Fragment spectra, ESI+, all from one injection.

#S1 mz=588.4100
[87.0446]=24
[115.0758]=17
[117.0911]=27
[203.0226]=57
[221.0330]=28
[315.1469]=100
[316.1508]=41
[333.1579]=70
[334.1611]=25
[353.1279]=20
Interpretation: By mass alone: 117.0911 C6H13O2+, 115.0758 C6H11O2+, 87.0446 C4H7O2+. Elutes at 41.3 min.

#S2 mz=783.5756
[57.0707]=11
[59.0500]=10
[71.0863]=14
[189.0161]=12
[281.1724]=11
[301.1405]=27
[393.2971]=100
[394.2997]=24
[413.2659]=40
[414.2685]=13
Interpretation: By mass alone: 71.0863 C5H11+, 59.0500 C3H7O+, 57.0707 C4H9+. Elutes at 41.3 min.

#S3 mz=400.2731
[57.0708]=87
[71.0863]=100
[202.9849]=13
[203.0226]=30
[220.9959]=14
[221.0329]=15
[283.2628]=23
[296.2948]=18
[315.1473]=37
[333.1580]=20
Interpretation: By mass alone: 71.0863 C5H11+. Elutes at 41.3 min.

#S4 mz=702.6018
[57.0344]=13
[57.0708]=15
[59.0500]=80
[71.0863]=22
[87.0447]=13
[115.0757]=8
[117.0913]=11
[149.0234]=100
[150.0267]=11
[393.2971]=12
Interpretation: By mass alone: 117.0913 C6H13O2+, 115.0757 C6H11O2+, 87.0447 C4H7O2+, 71.0863 C5H11+, 59.0500 C3H7O+. Elutes at 41.3 min.

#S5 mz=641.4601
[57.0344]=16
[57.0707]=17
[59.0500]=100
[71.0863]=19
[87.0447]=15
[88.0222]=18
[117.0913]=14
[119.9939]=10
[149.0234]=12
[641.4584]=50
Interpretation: By mass alone: 117.0913 C6H13O2+, 87.0447 C4H7O2+, 71.0863 C5H11+, 59.0500 C3H7O+. Elutes at 41.3 min.

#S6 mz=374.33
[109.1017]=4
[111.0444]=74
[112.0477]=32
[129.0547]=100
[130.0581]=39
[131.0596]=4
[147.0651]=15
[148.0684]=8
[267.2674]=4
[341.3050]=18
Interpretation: By mass alone: 129.0547 C6H9O3+, 111.0444 C6H7O2+. Elutes at 41.3 min.

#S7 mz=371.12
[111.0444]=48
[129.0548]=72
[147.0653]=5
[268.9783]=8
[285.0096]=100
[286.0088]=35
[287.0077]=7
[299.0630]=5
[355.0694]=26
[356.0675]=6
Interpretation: By mass alone: 129.0548 C6H9O3+, 111.0444 C6H7O2+. Elutes at 41.3 min.

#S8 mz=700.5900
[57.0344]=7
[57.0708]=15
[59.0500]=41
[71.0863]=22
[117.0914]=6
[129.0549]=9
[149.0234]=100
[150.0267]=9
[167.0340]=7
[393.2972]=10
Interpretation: By mass alone: 129.0549 C6H9O3+, 117.0914 C6H13O2+, 71.0863 C5H11+, 59.0500 C3H7O+. Elutes at 41.3 min.

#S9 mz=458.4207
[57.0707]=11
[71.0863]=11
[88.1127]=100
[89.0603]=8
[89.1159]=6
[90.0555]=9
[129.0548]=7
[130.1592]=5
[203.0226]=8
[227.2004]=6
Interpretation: By mass alone: 130.1592 C8H20N+, 129.0548 C6H9O3+, 90.0555 C3H8NO2+, 89.0603 C4H9O2+, 88.1127 C5H14N+, 71.0863 C5H11+, 57.0707 C4H9+. Elutes at 41.3 min.

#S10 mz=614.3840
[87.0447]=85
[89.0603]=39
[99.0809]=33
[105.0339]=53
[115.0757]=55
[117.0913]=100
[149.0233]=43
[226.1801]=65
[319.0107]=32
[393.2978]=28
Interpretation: By mass alone: 117.0913 C6H13O2+, 115.0757 C6H11O2+, 99.0809 C6H11O+, 89.0603 C4H9O2+, 87.0447 C4H7O2+. Possible markers: 89.0603 (polyethylene glycol unit). Elutes at 41.3 min.

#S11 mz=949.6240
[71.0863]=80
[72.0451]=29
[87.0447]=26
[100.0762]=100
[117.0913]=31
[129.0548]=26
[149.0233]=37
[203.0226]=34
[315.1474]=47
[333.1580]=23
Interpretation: By mass alone: 129.0548 C6H9O3+, 117.0913 C6H13O2+, 100.0762 C5H10NO+, 87.0447 C4H7O2+, 72.0451 C3H6NO+, 71.0863 C5H11+. Elutes at 41.3 min.

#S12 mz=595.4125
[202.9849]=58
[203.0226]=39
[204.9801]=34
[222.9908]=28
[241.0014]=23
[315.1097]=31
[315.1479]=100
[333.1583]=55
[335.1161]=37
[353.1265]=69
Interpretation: Unassigned. Elutes at 41.3 min.

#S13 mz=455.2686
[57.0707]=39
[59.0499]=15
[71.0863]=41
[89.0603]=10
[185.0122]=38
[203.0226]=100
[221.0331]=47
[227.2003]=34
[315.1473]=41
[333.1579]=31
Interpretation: By mass alone: 89.0603 C4H9O2+, 71.0863 C5H11+, 59.0499 C3H7O+, 57.0707 C4H9+. Elutes at 41.3 min.

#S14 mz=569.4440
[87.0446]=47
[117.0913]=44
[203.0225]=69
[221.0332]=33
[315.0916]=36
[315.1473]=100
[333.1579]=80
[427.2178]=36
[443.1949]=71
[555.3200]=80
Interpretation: By mass alone: 117.0913 C6H13O2+, 87.0446 C4H7O2+. Elutes at 41.3 min.

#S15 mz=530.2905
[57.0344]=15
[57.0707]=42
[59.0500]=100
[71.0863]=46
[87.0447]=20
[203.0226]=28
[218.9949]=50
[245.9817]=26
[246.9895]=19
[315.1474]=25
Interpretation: By mass alone: 87.0447 C4H7O2+, 71.0863 C5H11+, 59.0500 C3H7O+. Elutes at 41.4 min.

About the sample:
Organism: Theonella swinhoei
MS platform: Q Exactive
Study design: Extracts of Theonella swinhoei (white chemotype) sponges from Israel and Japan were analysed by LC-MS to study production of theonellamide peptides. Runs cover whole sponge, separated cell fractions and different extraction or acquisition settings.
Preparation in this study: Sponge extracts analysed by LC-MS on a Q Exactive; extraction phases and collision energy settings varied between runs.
Project: Theonella swinhoei (white chemotype)
Repository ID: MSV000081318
